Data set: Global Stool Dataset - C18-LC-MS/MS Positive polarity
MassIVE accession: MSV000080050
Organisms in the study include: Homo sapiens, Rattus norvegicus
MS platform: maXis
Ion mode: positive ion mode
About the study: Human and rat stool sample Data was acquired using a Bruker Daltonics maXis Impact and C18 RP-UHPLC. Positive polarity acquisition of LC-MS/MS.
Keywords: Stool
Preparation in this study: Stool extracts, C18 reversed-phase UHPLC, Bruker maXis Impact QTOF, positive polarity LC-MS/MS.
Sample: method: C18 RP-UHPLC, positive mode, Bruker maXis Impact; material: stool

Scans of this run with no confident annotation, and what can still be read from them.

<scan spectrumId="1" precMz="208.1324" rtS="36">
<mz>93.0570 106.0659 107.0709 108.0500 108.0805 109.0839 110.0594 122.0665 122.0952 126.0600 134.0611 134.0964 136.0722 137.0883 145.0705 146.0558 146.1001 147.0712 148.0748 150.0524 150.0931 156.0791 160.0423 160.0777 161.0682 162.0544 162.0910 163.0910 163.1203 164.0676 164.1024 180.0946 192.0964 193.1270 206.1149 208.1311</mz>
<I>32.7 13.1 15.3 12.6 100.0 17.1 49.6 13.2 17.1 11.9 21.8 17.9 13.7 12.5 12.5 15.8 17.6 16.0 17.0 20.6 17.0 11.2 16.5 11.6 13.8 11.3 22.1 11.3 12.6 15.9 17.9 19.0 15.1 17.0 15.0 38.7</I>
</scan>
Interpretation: Ion formula C12H18NO2+; adduct and structure open. Much of the strong signal is not assigned to this ion.

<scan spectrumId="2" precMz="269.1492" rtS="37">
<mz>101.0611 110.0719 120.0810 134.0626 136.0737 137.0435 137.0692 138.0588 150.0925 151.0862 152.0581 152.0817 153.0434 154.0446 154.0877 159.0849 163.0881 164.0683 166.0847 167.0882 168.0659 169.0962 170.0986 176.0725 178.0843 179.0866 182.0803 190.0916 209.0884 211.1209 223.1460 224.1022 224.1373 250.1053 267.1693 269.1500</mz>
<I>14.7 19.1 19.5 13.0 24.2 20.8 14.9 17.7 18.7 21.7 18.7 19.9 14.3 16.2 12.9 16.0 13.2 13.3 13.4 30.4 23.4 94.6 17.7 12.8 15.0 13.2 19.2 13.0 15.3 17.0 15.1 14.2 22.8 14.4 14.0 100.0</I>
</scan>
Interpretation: Ion formula probably C13H21N2O4+.

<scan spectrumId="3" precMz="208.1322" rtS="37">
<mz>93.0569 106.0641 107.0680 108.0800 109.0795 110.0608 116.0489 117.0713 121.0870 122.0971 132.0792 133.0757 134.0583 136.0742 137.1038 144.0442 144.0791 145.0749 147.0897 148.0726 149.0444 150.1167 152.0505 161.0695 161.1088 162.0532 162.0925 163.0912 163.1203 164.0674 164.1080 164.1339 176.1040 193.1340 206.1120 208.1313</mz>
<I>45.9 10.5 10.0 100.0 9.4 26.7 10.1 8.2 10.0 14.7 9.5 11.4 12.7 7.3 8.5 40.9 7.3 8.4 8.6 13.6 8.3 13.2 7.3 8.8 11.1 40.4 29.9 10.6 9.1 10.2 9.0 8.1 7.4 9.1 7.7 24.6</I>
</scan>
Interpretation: Ion formula probably C12H18NO2+.

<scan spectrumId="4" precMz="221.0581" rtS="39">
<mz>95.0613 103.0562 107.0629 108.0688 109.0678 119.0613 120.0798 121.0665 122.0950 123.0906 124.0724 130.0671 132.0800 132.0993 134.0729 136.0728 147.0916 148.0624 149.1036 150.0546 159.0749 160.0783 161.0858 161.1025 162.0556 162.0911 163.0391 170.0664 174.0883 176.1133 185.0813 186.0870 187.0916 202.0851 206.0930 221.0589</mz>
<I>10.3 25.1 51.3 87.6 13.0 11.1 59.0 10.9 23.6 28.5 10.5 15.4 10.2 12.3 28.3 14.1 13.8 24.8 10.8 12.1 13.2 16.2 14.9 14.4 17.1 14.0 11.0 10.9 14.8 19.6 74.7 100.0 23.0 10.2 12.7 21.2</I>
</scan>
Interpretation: Ion formula probably C10H10ClN4+. A better scan would help confirm this. Much of the strong signal is not assigned to this ion.

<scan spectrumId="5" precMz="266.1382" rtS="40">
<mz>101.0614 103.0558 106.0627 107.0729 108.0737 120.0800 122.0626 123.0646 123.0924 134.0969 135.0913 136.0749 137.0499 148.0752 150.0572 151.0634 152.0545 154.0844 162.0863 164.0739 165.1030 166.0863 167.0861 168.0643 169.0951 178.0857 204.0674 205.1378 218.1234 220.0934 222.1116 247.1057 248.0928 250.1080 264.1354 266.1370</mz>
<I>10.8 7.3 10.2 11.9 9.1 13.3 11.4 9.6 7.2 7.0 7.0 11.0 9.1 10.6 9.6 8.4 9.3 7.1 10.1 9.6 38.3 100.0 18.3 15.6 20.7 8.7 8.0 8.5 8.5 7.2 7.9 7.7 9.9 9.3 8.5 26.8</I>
<ann>"" "" "" "" "" "C8H10N+" "" "C4H11O4+" "" "C9H12N+" "" "C8H10NO+" "" "C9H10NO+" "" "" "" "" "" "" "" "C9H12NO2+" "C13H11+" "C8H10NO3+" "" "C10H12NO2+" "" "" "" "" "C12H16NO3+" "" "" "C13H16NO4+" "" ""</ann>
</scan>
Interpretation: Ion formula probably C14H20NO4+. Confidence 0.63.

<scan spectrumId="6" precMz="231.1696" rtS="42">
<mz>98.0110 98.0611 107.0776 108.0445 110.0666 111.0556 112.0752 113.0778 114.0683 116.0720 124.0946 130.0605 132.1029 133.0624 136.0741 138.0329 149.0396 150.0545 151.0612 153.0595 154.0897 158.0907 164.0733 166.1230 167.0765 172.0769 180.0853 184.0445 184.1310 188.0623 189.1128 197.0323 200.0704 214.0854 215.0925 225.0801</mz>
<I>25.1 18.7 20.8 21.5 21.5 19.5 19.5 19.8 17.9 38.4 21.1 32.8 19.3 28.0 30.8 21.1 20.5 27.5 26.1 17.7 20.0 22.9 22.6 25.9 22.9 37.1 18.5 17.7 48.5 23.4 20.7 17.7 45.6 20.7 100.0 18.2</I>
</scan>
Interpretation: Ion formula probably C11H23N2O3+. A better scan would help confirm this. Much of the strong signal is not assigned to this ion.

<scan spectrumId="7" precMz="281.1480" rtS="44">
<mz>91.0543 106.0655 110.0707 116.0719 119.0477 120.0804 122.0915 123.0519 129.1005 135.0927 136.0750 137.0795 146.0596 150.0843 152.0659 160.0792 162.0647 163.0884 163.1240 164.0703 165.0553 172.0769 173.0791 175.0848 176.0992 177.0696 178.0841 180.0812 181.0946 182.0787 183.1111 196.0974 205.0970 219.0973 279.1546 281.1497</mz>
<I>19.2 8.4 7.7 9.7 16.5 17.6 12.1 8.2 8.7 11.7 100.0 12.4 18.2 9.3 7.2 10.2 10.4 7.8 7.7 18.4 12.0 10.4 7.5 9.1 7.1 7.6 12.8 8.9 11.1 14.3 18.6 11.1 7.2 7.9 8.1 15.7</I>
<ann>"C7H7+" "C7H8N+" "" "" "C8H7O+" "C8H10N+" "" "" "C6H13N2O+" "C8H11N2+" "C8H10NO+" "" "C9H8NO+" "" "" "" "" "" "" "C9H10NO2+" "C9H9O3+" "" "C8H13O4+" "C10H11N2O+" "" "" "" "C13H10N+" "" "" "C9H15N2O2+" "C10H14NO3+" "C11H13N2O2+" "" "" "precursor"</ann>
</scan>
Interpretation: Ion formula probably C14H21N2O4+. Confidence 0.58.

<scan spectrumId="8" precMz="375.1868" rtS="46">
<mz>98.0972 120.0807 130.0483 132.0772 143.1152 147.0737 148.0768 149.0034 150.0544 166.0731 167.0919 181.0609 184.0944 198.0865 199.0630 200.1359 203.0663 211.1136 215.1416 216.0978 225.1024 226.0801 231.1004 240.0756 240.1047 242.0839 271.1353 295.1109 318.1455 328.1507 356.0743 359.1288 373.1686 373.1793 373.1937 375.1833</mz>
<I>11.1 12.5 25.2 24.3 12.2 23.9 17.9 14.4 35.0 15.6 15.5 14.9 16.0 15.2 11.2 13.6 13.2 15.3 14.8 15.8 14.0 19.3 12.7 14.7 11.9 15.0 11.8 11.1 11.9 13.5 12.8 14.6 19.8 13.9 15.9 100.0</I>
<ann>"C6H12N+" "C8H10N+" "" "C4H10N3O2+" "" "" "" "" "C8H8NO2+" "" "" "C8H9N2O3+" "" "C8H12N3O3+" "" "" "C7H11N2O5+" "" "" "C8H14N3O4+" "C14H13N2O+" "C9H12N3O4+" "" "" "" "" "" "" "" "C14H22N3O6+" "" "" "" "" "" ""</ann>
</scan>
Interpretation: C15H27N4O7+; most likely C15H26N4O7 as [M+H]+. No structure assigned. A better scan would help confirm this. Confidence 0.88.
Chance of each structure for C15H26N4O7 [M+H]+: Asn-Glu-Leu, CC(C)CC(NC(=O)C(CCC(=O)O)NC(=O)C(N)CC(N)=O)C(=O)O: 0.11; Asn-Glu-Ile, CCC(C)C(NC(=O)C(CCC(=O)O)NC(=O)C(N)CC(N)=O)C(=O)O: 0.07; not listed: 0.82

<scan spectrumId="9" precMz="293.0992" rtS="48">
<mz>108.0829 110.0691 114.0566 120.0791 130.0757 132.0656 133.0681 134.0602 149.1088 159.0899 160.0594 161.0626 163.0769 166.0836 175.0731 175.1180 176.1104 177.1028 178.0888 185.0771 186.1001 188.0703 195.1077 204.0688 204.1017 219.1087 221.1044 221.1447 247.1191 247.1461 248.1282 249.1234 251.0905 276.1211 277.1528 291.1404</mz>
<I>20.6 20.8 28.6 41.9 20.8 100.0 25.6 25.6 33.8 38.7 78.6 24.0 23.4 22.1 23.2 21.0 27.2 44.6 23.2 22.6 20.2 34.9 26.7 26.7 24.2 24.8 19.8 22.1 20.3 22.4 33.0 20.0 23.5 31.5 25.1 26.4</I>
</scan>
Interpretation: [M+H]+ of C10H16N2O8; best candidate, uncertain: EDTA, O=C(O)CN(CCN(CC(=O)O)CC(=O)O)CC(=O)O. Much of the strong signal is not assigned to this ion.

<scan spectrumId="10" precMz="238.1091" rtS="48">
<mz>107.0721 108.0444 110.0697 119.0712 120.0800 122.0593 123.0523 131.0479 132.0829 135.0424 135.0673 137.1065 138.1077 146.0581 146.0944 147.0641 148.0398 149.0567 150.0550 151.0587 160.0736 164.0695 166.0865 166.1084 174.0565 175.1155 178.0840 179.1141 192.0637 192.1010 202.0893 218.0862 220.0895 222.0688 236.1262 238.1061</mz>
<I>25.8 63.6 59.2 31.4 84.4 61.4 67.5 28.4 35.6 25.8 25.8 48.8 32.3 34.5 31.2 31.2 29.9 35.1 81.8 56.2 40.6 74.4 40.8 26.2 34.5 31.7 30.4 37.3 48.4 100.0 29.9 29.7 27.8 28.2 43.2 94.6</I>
<ann>"" "C6H6NO+" "" "C5H11O3+" "C8H10N+" "C7H8NO+" "" "C9H7O+" "" "C8H7O2+" "" "" "" "" "" "C6H11O4+" "C8H6NO2+" "" "C8H8NO2+" "" "" "C9H10NO2+" "C9H12NO2+" "" "" "" "" "" "C10H10NO3+" "C11H14NO2+" "" "" "" "" "" "precursor"</ann>
</scan>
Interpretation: C12H16NO4+; most likely C12H15NO4 as [M+H]+. No structure assigned. A better scan would help confirm this. Confidence 0.83.
Chance of each structure for C12H15NO4 [M+H]+: Ethopabate, CCOc1cc(NC(C)=O)ccc1C(=O)OC: 0.08; CCOC(=O)C1C=C(C#N)OC2OCCCC21: 0.05; not listed: 0.87

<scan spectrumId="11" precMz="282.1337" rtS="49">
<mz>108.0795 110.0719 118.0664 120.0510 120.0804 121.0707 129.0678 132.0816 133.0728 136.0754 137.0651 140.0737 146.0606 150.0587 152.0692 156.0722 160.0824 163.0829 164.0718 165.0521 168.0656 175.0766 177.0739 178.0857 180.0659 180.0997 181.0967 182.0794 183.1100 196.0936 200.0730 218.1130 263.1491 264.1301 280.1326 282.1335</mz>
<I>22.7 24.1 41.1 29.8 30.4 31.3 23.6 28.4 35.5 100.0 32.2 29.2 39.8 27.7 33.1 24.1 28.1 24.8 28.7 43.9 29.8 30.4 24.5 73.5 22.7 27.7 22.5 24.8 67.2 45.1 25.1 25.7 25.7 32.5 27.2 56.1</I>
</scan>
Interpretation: C14H20NO5+; most likely C14H19NO5 as [M+H]+. No structure assigned.

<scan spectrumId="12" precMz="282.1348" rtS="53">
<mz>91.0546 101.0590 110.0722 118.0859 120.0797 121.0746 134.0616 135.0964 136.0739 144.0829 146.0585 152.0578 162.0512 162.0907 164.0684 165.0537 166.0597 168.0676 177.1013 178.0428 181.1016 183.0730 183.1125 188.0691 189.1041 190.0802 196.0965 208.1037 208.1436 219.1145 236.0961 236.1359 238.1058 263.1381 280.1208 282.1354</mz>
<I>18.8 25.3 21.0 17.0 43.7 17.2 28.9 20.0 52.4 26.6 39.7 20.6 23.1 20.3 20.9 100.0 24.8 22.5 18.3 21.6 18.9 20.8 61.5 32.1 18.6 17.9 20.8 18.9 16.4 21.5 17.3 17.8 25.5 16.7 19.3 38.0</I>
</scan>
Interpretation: Ion formula probably C14H20NO5+. A better scan would help confirm this.

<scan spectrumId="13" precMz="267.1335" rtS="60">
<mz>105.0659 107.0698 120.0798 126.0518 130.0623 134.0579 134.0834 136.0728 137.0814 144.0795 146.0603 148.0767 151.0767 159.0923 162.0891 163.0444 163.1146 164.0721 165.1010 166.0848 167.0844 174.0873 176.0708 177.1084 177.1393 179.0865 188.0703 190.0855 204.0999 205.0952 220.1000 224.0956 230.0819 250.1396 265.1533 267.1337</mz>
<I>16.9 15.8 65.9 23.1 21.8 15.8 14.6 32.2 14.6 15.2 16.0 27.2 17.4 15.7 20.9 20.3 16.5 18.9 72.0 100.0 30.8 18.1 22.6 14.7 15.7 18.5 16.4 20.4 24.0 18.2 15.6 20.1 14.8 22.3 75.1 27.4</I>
<ann>"C3H9N2O2+" "C4H11O3+" "C8H10N+" "" "" "" "" "" "C5H13O4+" "C10H10N+" "C9H8NO+" "C9H10NO+" "" "C10H11N2+" "" "" "" "" "C9H13N2O+" "C9H12NO2+" "" "" "C10H10NO2+" "" "C11H17N2+" "" "C11H10NO2+" "C11H12NO2+" "C12H14NO2+" "C11H13N2O2+" "" "" "" "" "" "precursor"</ann>
</scan>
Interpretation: C13H19N2O4+; most likely C13H18N2O4 as [M+H]+. No structure assigned. A better scan would help confirm this. Confidence 0.71.

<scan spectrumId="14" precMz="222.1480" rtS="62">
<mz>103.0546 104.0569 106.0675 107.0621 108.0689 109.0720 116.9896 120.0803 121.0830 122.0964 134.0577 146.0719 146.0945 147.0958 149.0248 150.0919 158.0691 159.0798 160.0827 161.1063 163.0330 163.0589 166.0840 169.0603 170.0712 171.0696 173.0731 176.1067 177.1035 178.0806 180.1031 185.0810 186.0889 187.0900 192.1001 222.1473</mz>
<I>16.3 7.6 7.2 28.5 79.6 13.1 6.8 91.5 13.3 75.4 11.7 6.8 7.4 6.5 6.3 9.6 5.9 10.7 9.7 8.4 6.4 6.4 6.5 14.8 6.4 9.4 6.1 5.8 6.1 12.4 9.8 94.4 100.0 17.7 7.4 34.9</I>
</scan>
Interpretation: Ion formula probably C13H20NO2+. A better scan would help confirm this. Much of the strong signal is not assigned to this ion.

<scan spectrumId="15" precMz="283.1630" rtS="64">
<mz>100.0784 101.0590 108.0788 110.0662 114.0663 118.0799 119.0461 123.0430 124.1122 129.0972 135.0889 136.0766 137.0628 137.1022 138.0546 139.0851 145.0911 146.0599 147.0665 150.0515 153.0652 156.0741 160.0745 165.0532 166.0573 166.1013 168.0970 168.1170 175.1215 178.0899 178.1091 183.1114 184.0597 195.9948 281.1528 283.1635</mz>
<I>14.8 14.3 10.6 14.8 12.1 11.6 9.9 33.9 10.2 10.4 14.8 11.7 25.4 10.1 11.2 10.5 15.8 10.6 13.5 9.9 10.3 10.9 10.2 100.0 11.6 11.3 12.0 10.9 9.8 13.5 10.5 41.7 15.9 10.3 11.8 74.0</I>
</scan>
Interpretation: By mass alone: 124.1122 C8H14N+.
